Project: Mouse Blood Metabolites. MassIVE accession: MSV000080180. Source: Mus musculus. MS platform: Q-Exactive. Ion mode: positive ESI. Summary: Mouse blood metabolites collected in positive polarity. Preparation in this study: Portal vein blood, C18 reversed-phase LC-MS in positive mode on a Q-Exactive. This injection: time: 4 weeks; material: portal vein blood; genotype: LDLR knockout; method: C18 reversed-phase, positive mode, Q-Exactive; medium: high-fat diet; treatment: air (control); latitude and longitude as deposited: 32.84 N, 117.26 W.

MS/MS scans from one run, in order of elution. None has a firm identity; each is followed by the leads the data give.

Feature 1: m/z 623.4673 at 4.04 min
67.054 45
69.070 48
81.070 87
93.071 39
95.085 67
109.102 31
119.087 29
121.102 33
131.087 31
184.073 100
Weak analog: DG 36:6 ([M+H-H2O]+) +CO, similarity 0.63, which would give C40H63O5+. Low-mass fragments fit 121.102 C9H13+, 109.102 C8H13+, 95.085 C7H11+, 93.071 C7H9+, 81.070 C6H9+, 69.070 C5H9+, 67.054 C5H7+.

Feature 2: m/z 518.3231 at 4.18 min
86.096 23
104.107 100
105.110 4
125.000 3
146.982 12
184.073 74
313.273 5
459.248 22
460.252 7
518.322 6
Likely formula C26H48NO7P ([M+H]+, ion C26H49NO7P+). Likely class: Glycerophospholipids.

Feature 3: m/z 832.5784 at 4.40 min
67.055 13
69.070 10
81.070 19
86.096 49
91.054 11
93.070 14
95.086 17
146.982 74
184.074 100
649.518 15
Best ion formula, uncertain: C46H84NNaO8P+. Likely class: Glycerophospholipids.

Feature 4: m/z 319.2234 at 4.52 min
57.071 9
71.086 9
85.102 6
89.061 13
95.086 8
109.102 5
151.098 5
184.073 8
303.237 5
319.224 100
Tentative formulas, best first: C15H31N2O5+ (score 0.24, explains 74%). Low-mass fragments fit 109.102 C8H13+, 95.086 C7H11+, 89.061 C4H9O2+, 85.102 C6H13+, 71.086 C5H11+, 57.071 C4H9+. Often a marker: 89.061 (polyethylene glycol unit); isomers are possible.

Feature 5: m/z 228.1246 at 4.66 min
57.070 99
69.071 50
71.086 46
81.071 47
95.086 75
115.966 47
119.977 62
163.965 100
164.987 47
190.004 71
Low-mass fragments fit 95.086 C7H11+, 81.071 C6H9+, 71.086 C5H11+, 69.071 C5H9+, 57.070 C4H9+.

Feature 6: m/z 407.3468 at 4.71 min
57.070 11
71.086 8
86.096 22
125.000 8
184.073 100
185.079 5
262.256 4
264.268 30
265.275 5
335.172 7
Low-mass fragments fit 86.096 C5H12N+, 71.086 C5H11+, 57.070 C4H9+.

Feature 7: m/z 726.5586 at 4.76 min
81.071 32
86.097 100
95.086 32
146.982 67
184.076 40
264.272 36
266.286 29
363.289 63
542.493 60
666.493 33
Low-mass fragments fit 95.086 C7H11+, 86.097 C5H12N+, 81.071 C6H9+.

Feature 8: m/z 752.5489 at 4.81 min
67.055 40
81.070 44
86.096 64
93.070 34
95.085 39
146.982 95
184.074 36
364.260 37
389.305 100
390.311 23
Low-mass fragments fit 95.085 C7H11+, 93.070 C7H9+, 86.096 C5H12N+, 81.070 C6H9+, 67.055 C5H7+.

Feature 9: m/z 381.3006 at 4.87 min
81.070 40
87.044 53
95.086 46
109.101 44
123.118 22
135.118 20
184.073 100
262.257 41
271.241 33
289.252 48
Low-mass fragments fit 109.101 C8H13+, 95.086 C7H11+, 87.044 C4H7O2+, 81.070 C6H9+.

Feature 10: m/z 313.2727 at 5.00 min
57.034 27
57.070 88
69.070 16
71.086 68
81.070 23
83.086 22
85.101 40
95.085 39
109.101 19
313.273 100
Best ion formula, uncertain: C19H37O3+. A better scan would help confirm this.

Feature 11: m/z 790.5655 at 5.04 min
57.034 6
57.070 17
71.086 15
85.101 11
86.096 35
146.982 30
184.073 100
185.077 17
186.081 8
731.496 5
Best ion formula, uncertain: C44H82NNaO7P+. Likely class: Glycerophospholipids.

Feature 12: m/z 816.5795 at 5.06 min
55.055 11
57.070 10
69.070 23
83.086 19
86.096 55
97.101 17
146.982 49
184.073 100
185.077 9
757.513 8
Tentatively the lipid PC 36:3;O2 (C44H82NO10P, [M+H]+). A better scan would help confirm this.

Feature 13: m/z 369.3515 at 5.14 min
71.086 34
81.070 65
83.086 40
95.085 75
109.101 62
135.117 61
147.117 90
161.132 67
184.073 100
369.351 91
Low-mass fragments fit 161.132 C12H17+, 147.117 C11H15+, 135.117 C10H15+, 109.101 C8H13+, 95.085 C7H11+, 83.086 C6H11+, 81.070 C6H9+, 71.086 C5H11+.

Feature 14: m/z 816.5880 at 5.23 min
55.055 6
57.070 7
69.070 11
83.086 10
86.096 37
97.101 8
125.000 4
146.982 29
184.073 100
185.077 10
Best ion formula, uncertain: C46H84NNaO7P+. Likely class: Glycerophospholipids.

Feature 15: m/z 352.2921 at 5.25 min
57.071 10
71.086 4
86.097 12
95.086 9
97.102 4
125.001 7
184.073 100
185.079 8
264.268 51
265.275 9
Low-mass fragments fit 95.086 C7H11+, 86.097 C5H12N+, 57.071 C4H9+.

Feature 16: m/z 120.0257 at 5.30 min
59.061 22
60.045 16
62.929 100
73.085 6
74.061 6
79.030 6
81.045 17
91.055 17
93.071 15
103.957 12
No confident match or formula.

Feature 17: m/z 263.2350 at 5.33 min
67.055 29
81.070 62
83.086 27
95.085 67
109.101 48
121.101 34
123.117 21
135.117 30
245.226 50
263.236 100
The ion is C18H31O+. Likely class: Fatty Acyls.

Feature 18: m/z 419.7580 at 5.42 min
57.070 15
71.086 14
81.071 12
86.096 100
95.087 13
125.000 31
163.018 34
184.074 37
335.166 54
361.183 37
Low-mass fragments fit 95.087 C7H11+, 86.096 C5H12N+, 81.071 C6H9+, 71.086 C5H11+, 57.070 C4H9+.

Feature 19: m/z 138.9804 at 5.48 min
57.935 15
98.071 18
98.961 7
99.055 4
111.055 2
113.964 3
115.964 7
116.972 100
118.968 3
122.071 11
Likely inorganic or metal-containing ion.

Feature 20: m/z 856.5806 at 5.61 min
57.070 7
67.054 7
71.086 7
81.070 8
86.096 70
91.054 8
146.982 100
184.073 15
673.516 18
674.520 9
Likely the lipid PC 40:6 (C48H84NO8P, [M+Na]+).

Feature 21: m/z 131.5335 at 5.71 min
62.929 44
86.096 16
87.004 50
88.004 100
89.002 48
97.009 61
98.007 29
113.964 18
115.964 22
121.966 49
No annotation.

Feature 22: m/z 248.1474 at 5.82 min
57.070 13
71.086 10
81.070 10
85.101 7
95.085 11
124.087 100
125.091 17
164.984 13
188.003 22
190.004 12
Tentative formulas, best first: C11H22NO5+ (score 0.18, explains 58%). Low-mass fragments fit 95.085 C7H11+, 85.101 C6H13+, 81.070 C6H9+, 71.086 C5H11+, 57.070 C4H9+.

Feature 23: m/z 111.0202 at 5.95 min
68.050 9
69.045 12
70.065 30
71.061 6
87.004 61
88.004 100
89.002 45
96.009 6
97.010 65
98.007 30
Low-mass fragments fit 96.009 C4H2NO2+.

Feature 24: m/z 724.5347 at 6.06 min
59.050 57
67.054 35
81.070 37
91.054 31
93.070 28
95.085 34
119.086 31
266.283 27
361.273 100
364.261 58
Tentative formulas, best first: C41H74NO9+ (score 0.55, explains 91%). Top candidate: [M+H]+ of C41H73NO9. Low-mass fragments fit 119.086 C9H11+, 95.085 C7H11+, 93.070 C7H9+, 91.054 C7H7+, 81.070 C6H9+, 67.054 C5H7+, 59.050 C3H7O+. Often a marker: 91.054 (benzyl or tropylium); isomers are possible.

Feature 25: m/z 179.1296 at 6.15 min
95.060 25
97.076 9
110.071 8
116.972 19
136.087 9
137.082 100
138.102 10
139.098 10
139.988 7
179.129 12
Likely formula C9H14N4 ([M+H]+, ion C9H15N4+).

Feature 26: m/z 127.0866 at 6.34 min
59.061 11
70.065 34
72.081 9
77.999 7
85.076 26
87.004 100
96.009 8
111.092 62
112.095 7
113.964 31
The ion is C6H11N2O+. A better scan would help confirm this.

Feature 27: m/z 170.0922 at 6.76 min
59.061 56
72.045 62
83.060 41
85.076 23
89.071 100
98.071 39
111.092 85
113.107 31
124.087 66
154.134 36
Likely formula C7H11N3O2 ([M+H]+, ion C7H12N3O2+).
Possible structures (probability): 1-Methyl-L-histidine, Cn1cnc(CC(N)C(=O)O)c1 as [M+H]+ 0.06; 3-methylhistidine, C[n+]1c[nH]cc1CC(N)C(=O)O as [M+H]+ 0.06; 2-(1H-imidazol-5-ylmethylamino)propanoic acid, CC(NCc1cnc[nH]1)C(=O)O as [M+H]+ 0.04; none of these 0.84

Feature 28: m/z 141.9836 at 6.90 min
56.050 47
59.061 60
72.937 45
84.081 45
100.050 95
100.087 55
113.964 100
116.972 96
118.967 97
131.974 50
Not annotated.

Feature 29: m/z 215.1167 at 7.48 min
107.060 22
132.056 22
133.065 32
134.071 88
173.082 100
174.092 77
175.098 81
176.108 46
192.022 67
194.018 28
Tentative formulas, best first: C13H15N2O+ (score 0.50, explains 85%).

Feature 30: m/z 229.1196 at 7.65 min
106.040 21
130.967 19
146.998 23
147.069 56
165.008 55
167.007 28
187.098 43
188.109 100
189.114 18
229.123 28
Best ion formula, uncertain: C11H13N6+. This spectrum alone may not be enough to confirm it. Much of the strong signal is not assigned to this ion.
